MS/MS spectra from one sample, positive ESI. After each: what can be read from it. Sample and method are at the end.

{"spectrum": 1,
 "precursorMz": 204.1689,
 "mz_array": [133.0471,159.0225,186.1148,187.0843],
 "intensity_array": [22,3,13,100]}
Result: Ion formula C9H22N3O2+; adduct and structure open. This scan alone may not settle the call. Much of the strong signal is not assigned to this ion. It comes off at 311 s.

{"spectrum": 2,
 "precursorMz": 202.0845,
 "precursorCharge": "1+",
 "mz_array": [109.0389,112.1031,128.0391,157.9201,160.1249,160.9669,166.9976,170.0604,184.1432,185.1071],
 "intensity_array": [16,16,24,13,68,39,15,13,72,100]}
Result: Ion formula C12H12NO2+; adduct and structure open. This scan alone may not settle the call. Much of the strong signal is not assigned to this ion. It comes off at 280 s.

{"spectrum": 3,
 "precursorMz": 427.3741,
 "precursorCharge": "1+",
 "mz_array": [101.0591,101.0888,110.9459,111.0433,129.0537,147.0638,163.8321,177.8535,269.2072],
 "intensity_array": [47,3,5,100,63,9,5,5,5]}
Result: C26H51O4+; most likely C26H50O4 as [M+H]+. No structure assigned. Class: Fatty Acyls. It comes off at 250 s.
Fragment ions: 147.0638 C6H11O4+; 129.0537 C6H9O3+; 111.0433 C6H7O2+; 101.0591 C5H9O2+
Ranked candidates for C26H50O4 [M+H]+: bis(8-methylnonyl) hexanedioate, CC(C)CCCCCCCOC(=O)CCCCC(=O)OCCCCCCCC(C)C: 0.21; didecyl hexanedioate, CCCCCCCCCCOC(=O)CCCCC(=O)OCCCCCCCCCC: 0.08; bis(5-methyl-2-propan-2-ylhexyl) hexanedioate, CC(C)CCC(COC(=O)CCCCC(=O)OCC(CCC(C)C)C(C)C)C(C)C: 0.03; something else: 0.68

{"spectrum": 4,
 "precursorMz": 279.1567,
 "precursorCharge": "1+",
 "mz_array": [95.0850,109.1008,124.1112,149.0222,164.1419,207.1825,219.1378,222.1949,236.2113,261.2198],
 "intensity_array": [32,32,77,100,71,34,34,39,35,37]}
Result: Tentative composition C16H23O4+. It comes off at 237 s.

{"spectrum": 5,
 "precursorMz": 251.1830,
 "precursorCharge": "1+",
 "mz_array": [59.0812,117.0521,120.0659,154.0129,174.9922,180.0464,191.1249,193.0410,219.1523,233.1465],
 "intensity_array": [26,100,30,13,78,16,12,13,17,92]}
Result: Tentative composition C12H27O5+. The call may need more than this one scan. Much of the strong signal is not assigned to this ion. It comes off at 248 s.

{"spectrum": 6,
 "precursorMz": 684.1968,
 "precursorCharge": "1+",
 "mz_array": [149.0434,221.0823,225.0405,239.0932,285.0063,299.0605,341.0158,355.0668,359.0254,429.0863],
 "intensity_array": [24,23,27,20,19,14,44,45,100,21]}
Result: Reads as siloxane background ion. It comes off at 259 s.

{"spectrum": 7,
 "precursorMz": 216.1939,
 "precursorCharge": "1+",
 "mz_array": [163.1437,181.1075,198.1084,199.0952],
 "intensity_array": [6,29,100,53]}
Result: Tentative composition C12H26NO2+. Much of the strong signal is not assigned to this ion. It comes off at 287 s.

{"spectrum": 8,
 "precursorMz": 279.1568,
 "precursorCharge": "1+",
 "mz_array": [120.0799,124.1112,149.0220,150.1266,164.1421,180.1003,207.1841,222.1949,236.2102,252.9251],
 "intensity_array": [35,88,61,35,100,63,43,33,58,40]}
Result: Fragments with one fitting formula: 150.1266 C10H16N+, 124.1112 C8H14N+, 120.0799 C8H10N+. Commonly read as 120.0799 (phenylalanine immonium), though other structures fit. No formula scored well. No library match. It comes off at 301 s.

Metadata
Organism or sample type: Mus musculus
Strain: C57BL/6J
Material: lung
Method: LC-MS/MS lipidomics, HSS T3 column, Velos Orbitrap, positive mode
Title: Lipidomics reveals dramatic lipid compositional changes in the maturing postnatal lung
